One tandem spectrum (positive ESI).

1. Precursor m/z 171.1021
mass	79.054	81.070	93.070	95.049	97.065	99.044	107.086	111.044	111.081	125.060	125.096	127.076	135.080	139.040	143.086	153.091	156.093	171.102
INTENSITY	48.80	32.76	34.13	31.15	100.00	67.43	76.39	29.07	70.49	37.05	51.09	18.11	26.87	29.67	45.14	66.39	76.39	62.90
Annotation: Ion C9H15O3+, likely [M+H]+ of C9H14O3; structure open. Eluted at 141 s.
Fragment ions: m/z 79.054 C6H7+; m/z 81.070 C6H9+; m/z 93.070 C7H9+; m/z 95.049 C6H7O+; m/z 97.065 C6H9O+; m/z 99.044 C5H7O2+; m/z 107.086 C8H11+; m/z 111.044 C6H7O2+; m/z 111.081 C7H11O+; m/z 125.060 C7H9O2+; m/z 127.076 C7H11O2+; m/z 153.091 C9H13O2+; m/z 171.102 precursor

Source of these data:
Study organism: Homo sapiens
Acquired on: Q Exactive
Extract: ethanol
Setting: house
Material: surface swab
Dataset: Homechem LCMS data
